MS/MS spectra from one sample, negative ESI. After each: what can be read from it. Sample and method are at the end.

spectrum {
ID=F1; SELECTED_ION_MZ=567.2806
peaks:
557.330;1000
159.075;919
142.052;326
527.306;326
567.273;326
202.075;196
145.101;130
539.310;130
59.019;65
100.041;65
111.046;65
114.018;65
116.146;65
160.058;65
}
Low-mass fragments fit 116.146 C7H18N-. No confident formula. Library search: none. Eluted at 5.1 min.

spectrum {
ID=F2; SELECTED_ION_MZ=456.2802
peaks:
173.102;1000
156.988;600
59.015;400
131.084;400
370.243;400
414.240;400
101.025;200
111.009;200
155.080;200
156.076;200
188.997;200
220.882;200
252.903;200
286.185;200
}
Neutral losses: C3H6 to 414.240. Low-mass fragments fit 59.015 C2H3O2-. No confident formula. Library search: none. Eluted at 5.1 min.

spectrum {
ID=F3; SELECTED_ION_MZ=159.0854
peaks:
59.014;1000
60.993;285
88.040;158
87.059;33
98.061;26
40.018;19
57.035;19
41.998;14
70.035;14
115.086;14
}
No confident formula. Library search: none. Eluted at 5.1 min.

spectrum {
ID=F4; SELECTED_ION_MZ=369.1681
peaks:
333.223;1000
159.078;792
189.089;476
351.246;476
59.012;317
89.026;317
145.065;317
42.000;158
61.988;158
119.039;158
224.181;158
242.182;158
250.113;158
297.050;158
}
No confident formula. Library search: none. Eluted at 5.1 min.

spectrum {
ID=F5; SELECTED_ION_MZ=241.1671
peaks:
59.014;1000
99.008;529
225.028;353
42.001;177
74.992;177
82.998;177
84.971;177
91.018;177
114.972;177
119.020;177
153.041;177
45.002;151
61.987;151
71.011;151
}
No confident formula. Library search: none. Eluted at 5.1 min.

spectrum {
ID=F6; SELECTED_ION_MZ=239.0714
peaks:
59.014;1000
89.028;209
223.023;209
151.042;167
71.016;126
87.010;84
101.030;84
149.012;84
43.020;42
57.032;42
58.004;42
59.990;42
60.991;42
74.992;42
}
Low-mass fragments fit 87.010 C3H3O3-, 71.016 C3H3O2-, 59.014 C2H3O2-. No confident formula. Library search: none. The spectrum may be mixed. Eluted at 5.1 min.

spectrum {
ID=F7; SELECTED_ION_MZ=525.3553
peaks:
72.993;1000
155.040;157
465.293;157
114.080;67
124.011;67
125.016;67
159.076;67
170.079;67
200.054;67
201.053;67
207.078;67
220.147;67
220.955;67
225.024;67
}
Low-mass fragments fit 72.993 C2HO3-. Ranked ion formulas (unconfirmed): C28H49N2O7- (score 0.19, explains 58%). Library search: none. Eluted at 5.1 min.

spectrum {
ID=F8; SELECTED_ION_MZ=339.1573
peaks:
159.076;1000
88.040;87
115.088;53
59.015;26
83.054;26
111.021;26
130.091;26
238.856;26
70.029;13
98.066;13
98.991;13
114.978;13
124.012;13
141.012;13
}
Low-mass fragments fit 115.088 C5H11N2O-, 88.040 C3H6NO2-. No confident formula. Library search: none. Eluted at 5.1 min.

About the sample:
Organism: Haliotis discus hannai
Instrument: ABI Sciex 5600 TripleTOF
Preparation in this study: Hepatopancreas of three pooled abalones ground in liquid nitrogen, extracted with methanol:acetonitrile:water 2:2:1, dried and reconstituted; HILIC UHPLC (BEH Amide) on TripleTOF 6600, positive and negative mode.
Run details: method: negative ion mode, HILIC; treatment: 31 °C acute heat for 3 hours; acclimation: 30 °C for 62 days; material: hepatopancreas; chromatography: HILIC; Acquity UPLC BEH Amide (100 x 2.1mm, 1.7µm)
Dataset: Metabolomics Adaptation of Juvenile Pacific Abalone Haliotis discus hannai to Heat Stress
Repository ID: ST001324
